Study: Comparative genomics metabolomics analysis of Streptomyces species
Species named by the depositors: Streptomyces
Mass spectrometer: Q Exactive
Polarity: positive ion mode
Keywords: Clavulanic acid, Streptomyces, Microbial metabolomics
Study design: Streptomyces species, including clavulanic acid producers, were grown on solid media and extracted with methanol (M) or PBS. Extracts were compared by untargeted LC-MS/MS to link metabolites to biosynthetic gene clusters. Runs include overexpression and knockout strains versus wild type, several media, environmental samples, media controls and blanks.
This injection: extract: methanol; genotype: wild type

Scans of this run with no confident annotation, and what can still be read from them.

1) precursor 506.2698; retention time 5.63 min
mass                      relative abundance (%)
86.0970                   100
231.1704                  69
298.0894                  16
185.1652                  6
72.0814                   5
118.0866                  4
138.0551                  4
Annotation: Likely formula C22H39N3O10 ([M+H]+, ion C22H40N3O10+).
Assigned peaks: 72.0814 = C4H10N+; 86.0970 = C5H12N+; 118.0866 = C5H12NO2+; 138.0551 = C7H8NO2+; 185.1652 = C10H21N2O+; 231.1704 = C11H23N2O3+; 298.0894 = C8H16N3O9+

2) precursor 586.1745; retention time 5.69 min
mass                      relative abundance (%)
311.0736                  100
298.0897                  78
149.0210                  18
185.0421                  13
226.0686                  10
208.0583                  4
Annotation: Tentative formulas, best first: C23H33NNaO15+, score 0.49. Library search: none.

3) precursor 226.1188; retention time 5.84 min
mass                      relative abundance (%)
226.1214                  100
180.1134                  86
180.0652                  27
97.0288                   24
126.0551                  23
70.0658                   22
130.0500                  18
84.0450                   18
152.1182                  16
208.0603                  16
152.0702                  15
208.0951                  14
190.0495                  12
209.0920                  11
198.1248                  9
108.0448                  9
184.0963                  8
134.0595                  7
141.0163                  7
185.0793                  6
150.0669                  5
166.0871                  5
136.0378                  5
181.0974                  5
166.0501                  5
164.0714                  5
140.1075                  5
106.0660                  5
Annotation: Losses from the precursor: NH3 to 209.0920, CO to 198.1248, CH2O2 to 180.1134, C2H2O3 to 152.1182. Small ions: 152.1182 C8H14N3+, 140.1075 C8H14NO+, 130.0500 C5H8NO3+, 126.0551 C6H8NO2+, 108.0448 C6H6NO+, 97.0288 C5H5O2+, 84.0450 C4H6NO+. Often a marker: 84.0450 (glutamate or glutamine fragment); isomers are possible. Formula: undetermined. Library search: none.

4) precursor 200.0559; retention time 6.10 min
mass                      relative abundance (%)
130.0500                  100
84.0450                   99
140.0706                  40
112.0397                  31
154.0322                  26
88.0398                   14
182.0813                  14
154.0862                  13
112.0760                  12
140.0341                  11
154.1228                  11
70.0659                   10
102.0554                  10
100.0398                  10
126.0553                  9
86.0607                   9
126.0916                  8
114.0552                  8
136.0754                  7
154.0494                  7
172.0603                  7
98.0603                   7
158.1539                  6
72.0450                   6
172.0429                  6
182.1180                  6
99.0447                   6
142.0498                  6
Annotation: Losses from the precursor: C2H4O2 to 140.0341. Tentative formulas, best first: C8H10NO5+, score 0.81. The first would be C8H9NO5 as [M+H]+. Under C8H10NO5+: peaks explained: 172.0603 C7H10NO4+, 154.0494 C7H8NO3+, 142.0498 C6H8NO3+, 140.0341 C6H6NO3+, 130.0500 C5H8NO3+, 126.0553 C6H8NO2+, 114.0552 C5H8NO2+, 112.0760 C6H10NO+, 112.0397 C5H6NO2+, 102.0554 C4H8NO2+, 100.0398 C4H6NO2+, 99.0447 C5H7O2+, 98.0603 C5H8NO+, 88.0398 C3H6NO2+, 86.0607 C4H8NO+, 84.0450 C4H6NO+, 72.0450 C3H6NO+, 70.0659 C4H8N+. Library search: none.

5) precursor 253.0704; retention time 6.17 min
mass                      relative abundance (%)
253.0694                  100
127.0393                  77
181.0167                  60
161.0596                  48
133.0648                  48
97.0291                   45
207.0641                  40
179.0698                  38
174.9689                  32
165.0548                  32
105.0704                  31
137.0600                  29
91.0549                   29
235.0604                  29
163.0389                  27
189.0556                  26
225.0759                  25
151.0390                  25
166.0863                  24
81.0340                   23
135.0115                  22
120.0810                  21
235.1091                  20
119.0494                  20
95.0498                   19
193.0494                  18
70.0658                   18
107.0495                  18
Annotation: The ion at 127.0393 would be the monomer if this is a proton-bound dimer. Losses from the precursor: H2O to 235.0604, CH2O2 to 207.0641, CH2O2 + H2O to 189.0556, C2H2O3 to 179.0698. Small ions: 137.0600 C8H9O2+, 127.0393 C6H7O3+, 107.0495 C7H7O+, 105.0704 C8H9+, 81.0340 C5H5O+. Formula: undetermined. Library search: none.

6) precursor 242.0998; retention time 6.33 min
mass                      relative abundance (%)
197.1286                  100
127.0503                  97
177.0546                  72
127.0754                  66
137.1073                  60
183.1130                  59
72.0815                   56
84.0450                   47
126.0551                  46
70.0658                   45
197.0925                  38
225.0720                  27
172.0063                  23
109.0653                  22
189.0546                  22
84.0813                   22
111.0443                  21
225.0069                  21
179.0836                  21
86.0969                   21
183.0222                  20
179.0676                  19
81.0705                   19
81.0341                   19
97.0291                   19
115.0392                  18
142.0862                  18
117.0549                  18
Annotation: Best ion formula, uncertain: C9H17NNaO5+. This scan alone may not settle the call.

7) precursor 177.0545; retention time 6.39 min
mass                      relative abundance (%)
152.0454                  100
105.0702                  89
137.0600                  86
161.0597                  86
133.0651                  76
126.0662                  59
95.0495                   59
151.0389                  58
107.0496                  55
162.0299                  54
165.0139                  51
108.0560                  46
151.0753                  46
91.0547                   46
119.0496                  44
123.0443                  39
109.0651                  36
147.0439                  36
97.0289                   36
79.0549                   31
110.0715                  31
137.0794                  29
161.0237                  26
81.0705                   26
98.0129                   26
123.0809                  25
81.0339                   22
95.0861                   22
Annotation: Likely formula C10H8O3 ([M+H]+, ion C10H9O3+).
Assigned peaks: 79.0549 = C6H7+ (loss of C4H2O3); 81.0339 = C5H5O+ (loss of C5H4O2); 91.0547 = C7H7+ (loss of C3H2O3); 95.0495 = C6H7O+ (loss of C4H2O2); 97.0289 = C5H5O2+ (loss of C5H4O); 105.0702 = C8H9+ (loss of C2O3); 107.0496 = C7H7O+ (loss of C3H2O2); 119.0496 = C8H7O+ (loss of C2H2O2); 123.0443 = C7H7O2+ (loss of C3H2O); 133.0651 = C9H9O+ (loss of CO2); 147.0439 = C9H7O2+ (loss of CH2O); 151.0389 = C8H7O3+ (loss of C2H2); 161.0237 = C9H5O3+ (loss of CH4)

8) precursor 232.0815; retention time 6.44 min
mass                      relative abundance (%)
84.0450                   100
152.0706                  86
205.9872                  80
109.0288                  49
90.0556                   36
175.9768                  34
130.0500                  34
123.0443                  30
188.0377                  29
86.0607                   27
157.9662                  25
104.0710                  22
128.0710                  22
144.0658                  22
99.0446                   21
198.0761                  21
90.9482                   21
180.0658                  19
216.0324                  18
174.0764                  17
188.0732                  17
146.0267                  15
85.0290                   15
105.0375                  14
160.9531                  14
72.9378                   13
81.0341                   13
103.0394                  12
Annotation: Best ion formula, uncertain: C9H14NO6+.
Assigned peaks: 81.0341 = C5H5O+; 84.0450 = C4H6NO+; 85.0290 = C4H5O2+; 86.0607 = C4H8NO+; 90.0556 = C3H8NO2+; 99.0446 = C5H7O2+; 103.0394 = C4H7O3+; 104.0710 = C4H10NO2+; 109.0288 = C6H5O2+; 123.0443 = C7H7O2+; 128.0710 = C6H10NO2+; 130.0500 = C5H8NO3+; 144.0658 = C6H10NO3+ (loss of C3H4O3); 152.0706 = C8H10NO2+ (loss of CH4O4); 174.0764 = C7H12NO4+ (loss of C2H2O2)

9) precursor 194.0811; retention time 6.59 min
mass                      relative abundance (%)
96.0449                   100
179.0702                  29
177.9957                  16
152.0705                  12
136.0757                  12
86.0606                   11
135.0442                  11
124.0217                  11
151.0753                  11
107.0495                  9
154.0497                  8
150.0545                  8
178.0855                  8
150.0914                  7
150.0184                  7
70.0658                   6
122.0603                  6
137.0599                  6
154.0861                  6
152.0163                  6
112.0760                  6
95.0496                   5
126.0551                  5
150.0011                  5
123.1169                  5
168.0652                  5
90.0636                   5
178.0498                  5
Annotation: Likely formula C10H11NO3 ([M+H]+, ion C10H12NO3+).
Assigned peaks: 70.0658 = C4H8N+; 86.0606 = C4H8NO+; 95.0496 = C6H7O+ (loss of C4H5NO2); 96.0449 = C5H6NO+ (loss of C5H6O2); 107.0495 = C7H7O+ (loss of C3H5NO2); 112.0760 = C6H10NO+ (loss of C4H2O2); 122.0603 = C7H8NO+ (loss of C3H4O2); 126.0551 = C6H8NO2+ (loss of C4H4O); 135.0442 = C8H7O2+ (loss of C2H5NO); 136.0757 = C8H10NO+ (loss of C2H2O2); 137.0599 = C8H9O2+ (loss of C2H3NO); 150.0184 = C7H4NO3+ (loss of C3H8); 150.0545 = C8H8NO2+ (loss of C2H4O); 150.0914 = C9H12NO+ (loss of CO2); 151.0753 = C9H11O2+ (loss of HNCO); 152.0705 = C8H10NO2+ (loss of C2H2O); 154.0497 = C7H8NO3+ (loss of C3H4); 168.0652 = C8H10NO3+ (loss of C2H2); 178.0498 = C9H8NO3+ (loss of CH4)

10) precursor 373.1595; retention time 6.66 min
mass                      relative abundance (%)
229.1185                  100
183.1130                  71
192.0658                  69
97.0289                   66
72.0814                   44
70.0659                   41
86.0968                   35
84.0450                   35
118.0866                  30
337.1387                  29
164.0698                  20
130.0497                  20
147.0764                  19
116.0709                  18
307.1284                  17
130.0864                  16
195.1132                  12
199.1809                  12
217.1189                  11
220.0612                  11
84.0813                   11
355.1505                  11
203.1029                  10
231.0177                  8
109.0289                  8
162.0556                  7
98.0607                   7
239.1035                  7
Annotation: Best ion formula, uncertain: C16H25N2O8+.
Assigned peaks: 70.0659 = C4H8N+; 72.0814 = C4H10N+; 84.0450 = C4H6NO+; 84.0813 = C5H10N+; 86.0968 = C5H12N+; 97.0289 = C5H5O2+; 98.0607 = C5H8NO+; 109.0289 = C6H5O2+; 116.0709 = C5H10NO2+; 118.0866 = C5H12NO2+; 130.0497 = C5H8NO3+; 130.0864 = C6H12NO2+; 147.0764 = C5H11N2O3+; 162.0556 = C9H8NO2+; 183.1130 = C9H15N2O2+; 192.0658 = C10H10NO3+; 195.1132 = C10H15N2O2+; 203.1029 = C8H15N2O4+; 217.1189 = C9H17N2O4+; 229.1185 = C10H17N2O4+; 239.1035 = C11H15N2O4+; 307.1284 = C15H19N2O5+ (loss of CH6O3); 355.1505 = C16H23N2O7+ (loss of H2O)

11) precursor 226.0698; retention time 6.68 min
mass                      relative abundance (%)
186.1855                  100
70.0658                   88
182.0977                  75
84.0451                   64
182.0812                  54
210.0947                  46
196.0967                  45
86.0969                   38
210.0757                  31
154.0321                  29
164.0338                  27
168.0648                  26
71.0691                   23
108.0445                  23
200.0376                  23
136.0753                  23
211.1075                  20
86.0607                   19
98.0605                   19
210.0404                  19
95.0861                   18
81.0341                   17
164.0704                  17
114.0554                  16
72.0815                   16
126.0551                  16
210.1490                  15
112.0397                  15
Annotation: Losses from the precursor: CO2 to 182.0812. Small ions: 126.0551 C6H8NO2+, 114.0554 C5H8NO2+, 112.0397 C5H6NO2+, 108.0445 C6H6NO+, 98.0605 C5H8NO+, 95.0861 C7H11+, 86.0969 C5H12N+, 81.0341 C5H5O+. Often a marker: 86.0969 (leucine or isoleucine immonium); isomers are possible. Formula: undetermined. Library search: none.

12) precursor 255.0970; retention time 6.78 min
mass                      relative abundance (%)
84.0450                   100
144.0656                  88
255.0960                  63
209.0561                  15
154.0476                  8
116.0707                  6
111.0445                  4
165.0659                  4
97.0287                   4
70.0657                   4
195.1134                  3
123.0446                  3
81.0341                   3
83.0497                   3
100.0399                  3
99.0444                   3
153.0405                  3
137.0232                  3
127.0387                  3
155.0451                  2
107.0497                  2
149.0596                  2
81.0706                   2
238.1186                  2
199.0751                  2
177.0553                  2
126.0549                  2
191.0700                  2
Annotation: Losses from the precursor: C2H6O to 209.0561. Small ions: 144.0656 C6H10NO3+, 116.0707 C5H10NO2+. Formula: undetermined. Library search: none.

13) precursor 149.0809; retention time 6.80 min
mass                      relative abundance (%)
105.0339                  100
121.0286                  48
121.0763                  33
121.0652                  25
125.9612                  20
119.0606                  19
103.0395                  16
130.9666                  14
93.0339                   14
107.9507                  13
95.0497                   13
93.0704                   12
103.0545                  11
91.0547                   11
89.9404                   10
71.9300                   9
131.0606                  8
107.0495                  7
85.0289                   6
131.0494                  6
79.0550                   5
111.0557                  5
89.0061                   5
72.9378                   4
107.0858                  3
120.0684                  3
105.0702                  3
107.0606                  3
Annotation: Best ion formula, uncertain: C6H13O4+. Much of the strong signal is not assigned to this ion.

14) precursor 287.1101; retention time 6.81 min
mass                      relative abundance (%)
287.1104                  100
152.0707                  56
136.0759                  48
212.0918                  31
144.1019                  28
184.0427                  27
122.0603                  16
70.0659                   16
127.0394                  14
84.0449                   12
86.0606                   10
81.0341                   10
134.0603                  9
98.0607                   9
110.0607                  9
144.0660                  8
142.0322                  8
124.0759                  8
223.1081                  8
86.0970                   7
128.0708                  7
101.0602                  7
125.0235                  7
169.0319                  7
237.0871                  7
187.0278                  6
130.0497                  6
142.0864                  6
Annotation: Small ions: 152.0707 C8H10NO2+, 144.1019 C7H14NO2+, 144.0660 C6H10NO3+, 142.0864 C7H12NO2+, 136.0759 C8H10NO+, 130.0497 C5H8NO3+, 128.0708 C6H10NO2+, 124.0759 C7H10NO+, 122.0603 C7H8NO+, 101.0602 C5H9O2+, 86.0970 C5H12N+, 86.0606 C4H8NO+, 84.0449 C4H6NO+, 81.0341 C5H5O+. Often a marker: 136.0759 (tyrosine immonium), 84.0449 (glutamate or glutamine fragment); isomers are possible. Formula: undetermined. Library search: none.

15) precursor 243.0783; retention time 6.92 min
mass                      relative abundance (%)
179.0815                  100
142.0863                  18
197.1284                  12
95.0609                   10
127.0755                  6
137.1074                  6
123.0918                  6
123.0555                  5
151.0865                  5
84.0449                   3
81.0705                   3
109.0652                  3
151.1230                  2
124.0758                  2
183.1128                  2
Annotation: Small ions: 151.0865 C8H11N2O+, 142.0863 C7H12NO2+, 137.1074 C8H13N2+, 127.0755 C7H11O2+, 123.0918 C7H11N2+, 123.0555 C6H7N2O+, 95.0609 C5H7N2+. Formula: undetermined. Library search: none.

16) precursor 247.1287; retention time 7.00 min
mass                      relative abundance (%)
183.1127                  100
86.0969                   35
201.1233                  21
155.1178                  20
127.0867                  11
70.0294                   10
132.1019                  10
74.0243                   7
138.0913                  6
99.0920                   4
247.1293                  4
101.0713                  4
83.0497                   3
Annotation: [M+H]+ of C10H18N2O5; a weak lead is aspartylleucine, CC(C)CC(NC(=O)C(N)CC(=O)O)C(=O)O or something close to it. Class: Carboxylic acids and derivatives.
Chance of each structure for C10H18N2O5 [M+H]+: Asp-Ile, CCC(C)C(NC(=O)C(N)CC(=O)O)C(=O)O 17%; aspartylleucine, CC(C)CC(NC(=O)C(N)CC(=O)O)C(=O)O 7%; beta-Asp-Ile, CCC(C)C(NC(=O)CC(N)C(=O)O)C(=O)O 7%; beta-Aspartylleucine, CC(C)CC(NC(=O)CC(N)C(=O)O)C(=O)O 6%; not listed 63%
Assigned peaks: 70.0294 = C3H4NO+; 74.0243 = C2H4NO2+; 86.0969 = C5H12N+; 99.0920 = C5H11N2+; 127.0867 = C6H11N2O+; 132.1019 = C6H14NO2+; 138.0913 = C8H12NO+; 155.1178 = C8H15N2O+ (loss of C2H4O4); 183.1127 = C9H15N2O2+ (loss of CH2O2 + H2O); 201.1233 = C9H17N2O3+ (loss of CH2O2); 247.1293 = C10H19N2O5+ (precursor)

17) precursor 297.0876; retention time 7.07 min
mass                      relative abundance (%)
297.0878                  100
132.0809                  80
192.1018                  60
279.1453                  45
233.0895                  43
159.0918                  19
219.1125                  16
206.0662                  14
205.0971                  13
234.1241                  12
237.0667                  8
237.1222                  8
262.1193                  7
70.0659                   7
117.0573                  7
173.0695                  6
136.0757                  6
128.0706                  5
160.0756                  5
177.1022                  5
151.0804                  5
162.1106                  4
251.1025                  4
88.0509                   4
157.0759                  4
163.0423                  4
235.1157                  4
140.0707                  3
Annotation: Losses from the precursor: C2H4O2 to 237.0667. Small ions: 160.0756 C10H10NO+, 159.0918 C10H11N2+, 132.0809 C9H10N+, 128.0706 C6H10NO2+. Often a marker: 159.0918 (tryptophan immonium); isomers are possible. Formula: undetermined. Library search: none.

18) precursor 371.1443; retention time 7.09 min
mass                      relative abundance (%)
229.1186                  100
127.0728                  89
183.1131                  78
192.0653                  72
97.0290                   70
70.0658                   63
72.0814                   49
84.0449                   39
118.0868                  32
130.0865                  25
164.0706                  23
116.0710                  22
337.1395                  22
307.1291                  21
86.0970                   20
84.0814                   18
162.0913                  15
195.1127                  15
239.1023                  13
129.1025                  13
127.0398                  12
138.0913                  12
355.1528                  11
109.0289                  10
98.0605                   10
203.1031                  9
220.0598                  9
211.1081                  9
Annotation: Losses from the precursor: CH2O2 + H2O to 307.1291, C5H8O4 to 239.1023, C6H8O6 to 195.1127. Small ions: 162.0913 C10H12NO+, 138.0913 C8H12NO+, 130.0865 C6H12NO2+, 129.1025 C6H13N2O+, 118.0868 C5H12NO2+, 116.0710 C5H10NO2+, 109.0289 C6H5O2+, 98.0605 C5H8NO+, 97.0290 C5H5O2+, 86.0970 C5H12N+, 84.0814 C5H10N+, 84.0449 C4H6NO+. Often a marker: 86.0970 (leucine or isoleucine immonium), 84.0814 (lysine or pipecolate immonium), 84.0449 (glutamate or glutamine fragment); isomers are possible. Formula: undetermined. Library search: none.

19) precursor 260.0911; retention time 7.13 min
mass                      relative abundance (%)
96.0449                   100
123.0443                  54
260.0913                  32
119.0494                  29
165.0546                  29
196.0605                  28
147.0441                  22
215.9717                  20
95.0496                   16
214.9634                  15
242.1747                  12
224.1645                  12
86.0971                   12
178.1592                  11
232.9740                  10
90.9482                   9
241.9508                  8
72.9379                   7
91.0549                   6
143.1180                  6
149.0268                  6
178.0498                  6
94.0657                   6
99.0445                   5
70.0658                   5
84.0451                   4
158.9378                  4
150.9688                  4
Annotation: Likely formula C14H14NO4 ([M]+, ion C14H14NO4+).
Chance of each structure for C14H14NO4 [M]+: O=C(O)C(Cc1ccc(O)cc1)[n+]1cccc(O)c1 (in silico) 22%; not listed 78%
Assigned peaks: 70.0658 = C4H8N+; 84.0451 = C4H6NO+; 91.0549 = C7H7+; 94.0657 = C6H8N+; 95.0496 = C6H7O+; 96.0449 = C5H6NO+; 99.0445 = C5H7O2+; 119.0494 = C8H7O+; 123.0443 = C7H7O2+; 147.0441 = C9H7O2+; 165.0546 = C9H9O3+ (loss of C5H5NO); 178.0498 = C9H8NO3+ (loss of C5H6O); 196.0605 = C9H10NO4+ (loss of C5H4); 260.0913 = C14H14NO4+ (precursor)
